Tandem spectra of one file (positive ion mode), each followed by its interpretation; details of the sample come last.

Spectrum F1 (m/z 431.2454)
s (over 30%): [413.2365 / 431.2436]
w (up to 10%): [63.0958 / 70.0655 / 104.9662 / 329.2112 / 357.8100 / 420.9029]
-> Candidate ion formulas, none certain: C25H36ClN2O2+ (58% of fragment height). The first would be C25H35ClN2O2 as [M+H]+. If C25H36ClN2O2+: main product ions: 413.2365 C25H34ClN2O+, 70.0655 C4H8N+. Elutes at 4.9 min.

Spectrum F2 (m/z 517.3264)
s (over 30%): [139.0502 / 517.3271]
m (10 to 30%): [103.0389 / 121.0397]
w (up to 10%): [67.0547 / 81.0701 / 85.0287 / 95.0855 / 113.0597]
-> Candidate ion formulas, none certain: C29H45N2O6+ (97% of fragment height). The first would be C29H44N2O6 as [M+H]+. If C29H45N2O6+: assigned ions: 139.0502 C6H7N2O2+, 121.0397 C6H5N2O+, 113.0597 C6H9O2+, 103.0389 C4H7O3+, 95.0855 C7H11+, 85.0287 C4H5O2+, 81.0701 C6H9+, 67.0547 C5H7+. Elutes at 5.0 min.

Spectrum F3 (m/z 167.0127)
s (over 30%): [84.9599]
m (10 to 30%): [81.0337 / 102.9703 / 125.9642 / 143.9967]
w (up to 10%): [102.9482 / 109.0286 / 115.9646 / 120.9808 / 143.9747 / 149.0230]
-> Reads as inorganic or metal-containing ion. Confidence 0.80. Elutes at 5.1 min.

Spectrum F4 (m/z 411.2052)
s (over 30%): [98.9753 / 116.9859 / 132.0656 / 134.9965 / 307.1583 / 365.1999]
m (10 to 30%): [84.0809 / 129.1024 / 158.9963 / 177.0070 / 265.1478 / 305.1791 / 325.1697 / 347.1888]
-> Losses from the precursor: CH2O2 to 365.1999, CH2O2 + H2O to 347.1888, C6H10O4 to 265.1478. By mass alone: 132.0656 C5H10NO3+, 129.1024 C6H13N2O+, 84.0809 C5H10N+. Elutes at 5.1 min.

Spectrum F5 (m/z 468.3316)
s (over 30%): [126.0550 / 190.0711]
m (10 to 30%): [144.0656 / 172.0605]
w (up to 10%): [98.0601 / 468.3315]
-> By mass alone: 172.0605 C7H10NO4+, 144.0656 C6H10NO3+, 126.0550 C6H8NO2+, 98.0601 C5H8NO+. Elutes at 5.1 min.

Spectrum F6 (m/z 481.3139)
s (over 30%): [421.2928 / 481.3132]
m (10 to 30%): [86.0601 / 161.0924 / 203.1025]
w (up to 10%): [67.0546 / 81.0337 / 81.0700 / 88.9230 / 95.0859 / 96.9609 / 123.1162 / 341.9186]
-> Losses from the precursor: C2H4O2 to 421.2928. By mass alone: 161.0924 C6H13N2O3+, 95.0859 C7H11+, 86.0601 C4H8NO+, 81.0700 C6H9+, 81.0337 C5H5O+, 67.0546 C5H7+. Elutes at 5.2 min.

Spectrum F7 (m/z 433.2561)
s (over 30%): [433.2561 [C23H38NaO6+ precursor]]
m (10 to 30%): [373.2353 [C21H34NaO4+ (loss of C2H4O2)]]
w (up to 10%): [70.8922 / 71.9993 / 98.9842 / 113.0708 / 114.0662 / 139.0505 / 180.0680 / 295.1533 [C16H23O5+] / 331.2246 [C19H32NaO3+] / 355.2254 [C21H32NaO3+ (loss of C2H6O3)] / 397.7356]
-> Best ion formula, uncertain: C23H38NaO6+. Confidence 0.75. Elutes at 5.2 min.

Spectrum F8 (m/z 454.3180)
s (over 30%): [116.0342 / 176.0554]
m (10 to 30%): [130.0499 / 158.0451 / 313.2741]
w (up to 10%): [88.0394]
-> By mass alone: 158.0451 C6H8NO4+, 130.0499 C5H8NO3+, 116.0342 C4H6NO3+, 88.0394 C3H6NO2+. Elutes at 5.2 min.

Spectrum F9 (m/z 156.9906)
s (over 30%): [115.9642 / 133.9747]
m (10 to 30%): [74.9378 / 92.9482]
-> Reads as inorganic or metal-containing ion. Confidence 0.80. Elutes at 5.5 min.

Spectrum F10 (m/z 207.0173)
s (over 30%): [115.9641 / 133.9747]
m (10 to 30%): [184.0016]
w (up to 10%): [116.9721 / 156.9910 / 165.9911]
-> Reads as inorganic or metal-containing ion. A better scan would help confirm this. Confidence 0.78. Elutes at 5.5 min.

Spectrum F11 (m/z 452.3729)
s (over 30%): [128.1070 / 174.1126 [C8H16NO3+]]
m (10 to 30%): [146.1176]
w (up to 10%): [86.0965 / 118.0499]
-> Best ion formula, uncertain: C27H50NO4+. A better scan would help confirm this. Confidence 0.61. Elutes at 5.5 min.

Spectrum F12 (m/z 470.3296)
s (over 30%): [118.0499 [C4H8NO3+] / 133.0318 [C5H9O2S+] / 146.0634 [C6H12NOS+] / 192.0690 [C7H14NO3S+]]
m (10 to 30%): [98.0602 [C5H8NO+] / 154.1227 [C9H16NO+]]
w (up to 10%): [72.0447 [C3H6NO+] / 152.0706 [C8H10NO2+] / 172.1322 / 190.0142 / 197.1361 [C12H21S+] / 216.1470]
-> Best ion formula, uncertain: C26H48NO4S+. Confidence 0.51. Elutes at 5.6 min.

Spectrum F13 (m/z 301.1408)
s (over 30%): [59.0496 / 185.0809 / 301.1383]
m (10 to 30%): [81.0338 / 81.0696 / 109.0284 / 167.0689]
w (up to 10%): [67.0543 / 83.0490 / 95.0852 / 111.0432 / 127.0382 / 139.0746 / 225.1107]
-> Candidate ion formulas, none certain: C11H26O7P+ (63% of fragment height). By mass alone: 109.0284 C6H5O2+, 95.0852 C7H11+, 83.0490 C5H7O+, 81.0696 C6H9+, 81.0338 C5H5O+, 67.0543 C5H7+, 59.0496 C3H7O+. Elutes at 5.7 min.

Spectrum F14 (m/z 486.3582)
s (over 30%): [162.0915 [C10H12NO+] / 208.0970 [C11H14NO3+]]
m (10 to 30%): [144.0809 [C10H10N+]]
w (up to 10%): [120.0809 [C8H10N+] / 134.0962 [C9H12N+] / 180.1018 [C10H14NO2+]]
-> Best ion formula, uncertain: C30H48NO4+. Confidence 0.50. Elutes at 5.7 min.

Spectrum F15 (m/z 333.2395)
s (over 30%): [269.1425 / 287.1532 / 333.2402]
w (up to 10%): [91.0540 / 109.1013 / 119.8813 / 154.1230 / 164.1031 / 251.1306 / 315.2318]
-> Best ion formula, uncertain: C19H34NaO3+. This ion alone may not settle the call. Some main peaks are unassigned, so the spectrum may be mixed. Elutes at 5.8 min.

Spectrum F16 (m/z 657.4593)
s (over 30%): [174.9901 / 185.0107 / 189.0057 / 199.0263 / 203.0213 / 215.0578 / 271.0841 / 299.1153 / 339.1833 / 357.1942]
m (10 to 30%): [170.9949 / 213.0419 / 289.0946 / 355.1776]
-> Candidate ion formulas, none certain: C35H66N2O7P+ (100% of fragment height). The first would be C35H65N2O7P as [M+H]+. If C35H66N2O7P+: assigned ions: 357.1942 C17H30N2O4P+, 355.1776 C17H28N2O4P+, 339.1833 C17H28N2O3P+, 299.1153 C13H20N2O4P+, 289.0946 C11H18N2O5P+, 271.0841 C11H16N2O4P+, 215.0578 C8H12N2O3P+, 213.0419 C8H10N2O3P+, 203.0213 C6H8N2O4P+, 199.0263 C7H8N2O3P+, 189.0057 C5H6N2O4P+, 185.0107 C6H6N2O3P+, 174.9901 C4H4N2O4P+, 170.9949 C5H4N2O3P+. Elutes at 5.8 min.

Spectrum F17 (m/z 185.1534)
s (over 30%): [55.0547 [C4H7+] / 69.0702 [C5H9+] / 83.0857 [C6H11+] / 93.0699 [C7H9+ (loss of C4H12O2)] / 107.0855 [C8H11+ (loss of C3H10O2)] / 149.1326 [C11H17+ (loss of 2 H2O)] / 167.1431 [C11H19O+ (loss of H2O)]]
m (10 to 30%): [57.0704 [C4H9+] / 81.0700 [C6H9+] / 95.0855 [C7H11+ (loss of C4H10O2)] / 97.0648 [C6H9O+ (loss of C5H12O)] / 97.1012 [C7H13+ (loss of C4H8O2)] / 111.0804 [C7H11O+ (loss of C4H10O)] / 121.1012 [C9H13+ (loss of C2H8O2)]]
-> [M+H]+ of C11H20O2; probably delta-Undecalactone, CCCCCCC1CCCC(=O)O1 or a near isomer. Confidence 0.80. Elutes at 5.8 min.
Possible structures (probability): delta-Undecalactone, CCCCCCC1CCCC(=O)O1 as [M+H]+: 0.24 | 11-hydroxyundecanoic acid, O=C(O)CCCCCCCCCCO as [M+H-H2O]+: 0.06 | CCCCCCC1(C)CCC(=O)O1 as [M+H]+: 0.04 | something else: 0.66

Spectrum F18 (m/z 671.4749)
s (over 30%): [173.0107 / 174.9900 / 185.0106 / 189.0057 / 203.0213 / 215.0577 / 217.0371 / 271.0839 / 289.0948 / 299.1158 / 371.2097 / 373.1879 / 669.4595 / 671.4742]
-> Candidate ion formulas, none certain: C36H68N2O7P+ (100% of fragment height). Elutes at 5.8 min.

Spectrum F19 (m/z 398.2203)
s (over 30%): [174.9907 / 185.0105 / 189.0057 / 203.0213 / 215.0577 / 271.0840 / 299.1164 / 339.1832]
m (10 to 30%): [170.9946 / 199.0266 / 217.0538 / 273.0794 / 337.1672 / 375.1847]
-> Candidate ion formulas, none certain: C17H36NO7S+ (74% of fragment height). Elutes at 5.9 min.

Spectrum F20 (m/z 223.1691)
s (over 30%): [69.0702 [C5H9+] / 79.0546 [C6H7+] / 81.0702 [C6H9+] / 83.0858 [C6H11+] / 87.0443 [C4H7O2+] / 93.0700 [C7H9+] / 95.0854 [C7H11+] / 107.0857 [C8H11+] / 113.0596 [C6H9O2+] / 153.0913 [C9H13O2+ (loss of C5H10)] / 223.1697 [C14H23O2+ precursor]]
m (10 to 30%): [67.0546 [C5H7+] / 121.1011 [C9H13+] / 135.1172 [C10H15+ (loss of C4H8O2)]]
-> Tentatively the lipid FA 14:3 (C14H22O2, [M+H]+). Confidence 0.66. Elutes at 5.9 min.

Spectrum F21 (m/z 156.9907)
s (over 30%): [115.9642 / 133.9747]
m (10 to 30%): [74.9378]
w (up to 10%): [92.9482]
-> Reads as inorganic or metal-containing ion. Confidence 0.80. Elutes at 6.0 min.

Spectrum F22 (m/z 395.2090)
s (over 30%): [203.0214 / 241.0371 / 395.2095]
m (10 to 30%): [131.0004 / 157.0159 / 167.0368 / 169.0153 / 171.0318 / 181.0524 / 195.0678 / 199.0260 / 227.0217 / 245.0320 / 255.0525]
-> Reads as metal adduct ion. Confidence 0.73. Elutes at 6.1 min.

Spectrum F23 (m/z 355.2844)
s (over 30%): [67.0547 [C5H7+] / 69.0703 [C5H9+] / 81.0701 [C6H9+] / 83.0857 [C6H11+] / 95.0856 [C7H11+] / 97.1013 [C7H13+] / 109.1012 [C8H13+] / 121.1013 [C9H13+] / 123.1170 [C9H15+] / 135.1168 [C10H15+] / 245.2264 [C18H29+] / 263.2371 [C18H31O+ (loss of C3H8O3)] / 337.2741 [C21H37O3+ (loss of H2O)] / 355.2831 [C21H39O4+ precursor]]
-> Ion C21H39O4+, likely [M+H]+ of C21H38O4; structure open. Confidence 0.96. Elutes at 6.1 min.

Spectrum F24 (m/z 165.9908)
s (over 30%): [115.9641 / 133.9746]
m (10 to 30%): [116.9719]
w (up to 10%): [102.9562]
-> Reads as inorganic or metal-containing ion. Confidence 0.80. Elutes at 6.3 min.

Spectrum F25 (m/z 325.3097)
s (over 30%): [57.0704 [C4H9+] / 67.0546 [C5H7+] / 69.0702 [C5H9+] / 81.0700 [C6H9+] / 83.0856 [C6H11+] / 87.0441 [C4H7O2+] / 93.0699 [C7H9+] / 95.0855 [C7H11+] / 97.1012 [C7H13+] / 107.0855 [C8H11+] / 109.1012 [C8H13+] / 121.1011 [C9H13+] / 135.1167 [C10H15+] / 325.3102 [C21H41O2+ precursor]]
-> Tentatively the lipid FA 21:1 (C21H40O2, [M+H]+). Confidence 0.68. Elutes at 6.3 min.

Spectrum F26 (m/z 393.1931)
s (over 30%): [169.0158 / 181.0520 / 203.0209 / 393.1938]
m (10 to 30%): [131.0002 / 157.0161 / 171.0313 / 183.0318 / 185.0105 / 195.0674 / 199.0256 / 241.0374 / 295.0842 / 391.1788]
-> Reads as metal adduct ion. Confidence 0.63. Elutes at 6.4 min.

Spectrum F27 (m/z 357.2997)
s (over 30%): [67.0546 [C5H7+] / 69.0702 [C5H9+] / 81.0700 [C6H9+] / 83.0857 [C6H11+] / 95.0855 [C7H11+] / 97.1012 [C7H13+] / 107.0854 [C8H11+] / 109.1012 [C8H13+] / 121.1012 [C9H13+] / 135.1167 [C10H15+] / 149.1326 [C11H17+] / 247.2420 [C18H31+] / 265.2523 [C18H33O+ (loss of C3H8O3)] / 339.2888 [C21H39O3+ (loss of H2O)]]
-> Tentatively the lipid MG 18:1 (C21H40O4, [M+H]+). Confidence 0.51. Elutes at 6.4 min.

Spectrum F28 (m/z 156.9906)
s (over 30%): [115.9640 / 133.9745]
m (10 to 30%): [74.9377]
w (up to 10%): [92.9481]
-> Reads as inorganic or metal-containing ion. Confidence 0.80. Elutes at 6.4 min.

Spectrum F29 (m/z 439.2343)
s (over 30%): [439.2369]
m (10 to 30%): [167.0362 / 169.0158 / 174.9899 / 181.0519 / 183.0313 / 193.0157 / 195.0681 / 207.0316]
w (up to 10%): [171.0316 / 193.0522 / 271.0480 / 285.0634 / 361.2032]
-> Not annotated. Elutes at 6.5 min.

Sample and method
Species: Homo sapiens
Mass spectrometer: Q Exactive
Time: 14 days after diet start
Treatment: Rox diet
Clinical group: rheumatoid arthritis
Material: feces
Data set: Pilot Data - Human Rheumatoid arthritis
Repository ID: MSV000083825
